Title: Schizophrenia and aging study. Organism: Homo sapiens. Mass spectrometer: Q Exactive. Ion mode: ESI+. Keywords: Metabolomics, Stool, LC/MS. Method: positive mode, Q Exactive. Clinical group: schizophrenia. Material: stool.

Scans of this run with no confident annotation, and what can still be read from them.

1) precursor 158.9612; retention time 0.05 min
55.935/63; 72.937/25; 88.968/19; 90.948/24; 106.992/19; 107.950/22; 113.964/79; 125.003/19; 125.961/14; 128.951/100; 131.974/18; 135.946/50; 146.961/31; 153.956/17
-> Reads as inorganic or metal-containing ion. Confidence 0.80.

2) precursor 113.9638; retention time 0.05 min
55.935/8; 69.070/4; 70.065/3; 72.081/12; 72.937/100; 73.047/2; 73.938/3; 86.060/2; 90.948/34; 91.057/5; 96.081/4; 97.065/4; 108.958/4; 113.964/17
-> Reads as iron adduct ion (FeC2H4NO+). Confidence 0.97.

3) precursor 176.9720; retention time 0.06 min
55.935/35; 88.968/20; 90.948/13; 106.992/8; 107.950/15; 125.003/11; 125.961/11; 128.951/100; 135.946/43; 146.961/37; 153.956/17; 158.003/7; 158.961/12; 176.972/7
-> Reads as inorganic or metal-containing ion. Confidence 0.80.

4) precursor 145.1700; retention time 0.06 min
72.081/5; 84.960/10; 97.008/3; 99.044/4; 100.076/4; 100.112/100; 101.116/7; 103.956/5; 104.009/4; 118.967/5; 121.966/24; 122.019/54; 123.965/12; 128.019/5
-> Fragments: 100.112 C6H14N+, 72.081 C4H10N+. C8H21N2+; most likely C8H20N2 as [M+H]+. No structure assigned. Some main peaks are unassigned, so the spectrum may be mixed.

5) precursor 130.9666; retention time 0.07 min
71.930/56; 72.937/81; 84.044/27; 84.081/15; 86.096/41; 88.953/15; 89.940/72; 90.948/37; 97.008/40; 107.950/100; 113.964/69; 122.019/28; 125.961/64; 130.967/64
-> Reads as iron adduct ion (FeC2H5NO2+). Confidence 0.97.

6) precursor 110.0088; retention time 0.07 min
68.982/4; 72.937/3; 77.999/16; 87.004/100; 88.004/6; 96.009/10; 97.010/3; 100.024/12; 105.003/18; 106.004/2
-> Reads as magnesium adduct ion (MgC3H4NO2+). Confidence 0.94.

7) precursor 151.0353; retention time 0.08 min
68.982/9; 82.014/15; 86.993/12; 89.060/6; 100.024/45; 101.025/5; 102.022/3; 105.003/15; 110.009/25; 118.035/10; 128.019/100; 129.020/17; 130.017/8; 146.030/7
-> Reads as magnesium adduct ion (MgC5H7N2O2+). Confidence 0.79.

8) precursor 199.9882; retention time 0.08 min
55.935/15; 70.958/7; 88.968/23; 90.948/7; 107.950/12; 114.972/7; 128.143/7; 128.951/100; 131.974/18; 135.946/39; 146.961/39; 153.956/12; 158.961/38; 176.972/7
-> Reads as inorganic or metal-containing ion. Confidence 0.80.

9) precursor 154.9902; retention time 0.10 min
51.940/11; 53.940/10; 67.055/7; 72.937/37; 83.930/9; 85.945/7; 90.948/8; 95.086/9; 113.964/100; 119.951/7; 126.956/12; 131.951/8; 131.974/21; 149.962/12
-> Reads as inorganic or metal-containing ion. Confidence 0.80.

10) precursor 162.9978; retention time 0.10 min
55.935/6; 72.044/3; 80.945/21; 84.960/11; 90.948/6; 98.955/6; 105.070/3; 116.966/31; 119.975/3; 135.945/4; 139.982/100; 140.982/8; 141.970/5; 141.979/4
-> Reads as inorganic or metal-containing ion. Confidence 0.80.

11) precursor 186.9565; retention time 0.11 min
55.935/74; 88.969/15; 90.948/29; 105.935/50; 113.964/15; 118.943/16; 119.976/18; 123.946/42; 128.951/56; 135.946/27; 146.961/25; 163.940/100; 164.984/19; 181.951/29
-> Reads as inorganic or metal-containing ion. Confidence 0.80.

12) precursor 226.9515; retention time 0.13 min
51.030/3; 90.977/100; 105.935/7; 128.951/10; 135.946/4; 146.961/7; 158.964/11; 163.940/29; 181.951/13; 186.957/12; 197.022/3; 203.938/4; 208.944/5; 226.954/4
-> Reads as inorganic or metal-containing ion. Confidence 0.80.

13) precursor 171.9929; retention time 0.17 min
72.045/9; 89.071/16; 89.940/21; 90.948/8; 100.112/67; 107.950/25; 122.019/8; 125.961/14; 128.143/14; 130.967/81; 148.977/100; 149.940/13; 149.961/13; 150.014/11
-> Reads as inorganic or metal-containing ion. Confidence 0.80.

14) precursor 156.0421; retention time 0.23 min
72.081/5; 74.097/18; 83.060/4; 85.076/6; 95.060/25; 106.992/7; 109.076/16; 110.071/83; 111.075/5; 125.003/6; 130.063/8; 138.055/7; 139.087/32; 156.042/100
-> Tentative composition C5H11KNO2+. This ion alone may not settle the call. Some main peaks are unassigned, so the spectrum may be mixed.

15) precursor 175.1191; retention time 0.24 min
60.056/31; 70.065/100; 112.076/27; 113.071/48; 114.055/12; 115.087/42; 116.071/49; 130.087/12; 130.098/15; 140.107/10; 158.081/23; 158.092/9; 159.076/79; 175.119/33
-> Fragment formulas: 116.071 C5H10NO2+, 70.065 C4H8N+. Likely Arginine, NC(N)=NCCCC(N)C(=O)O (C6H14N4O2, [M+H]+). Class: Carboxylic acids and derivatives. Confidence 0.88.
Ranked candidates for C6H14N4O2 [M+H]+: Arginine, NC(N)=NCCCC(N)C(=O)O 0.88 | none of these 0.12
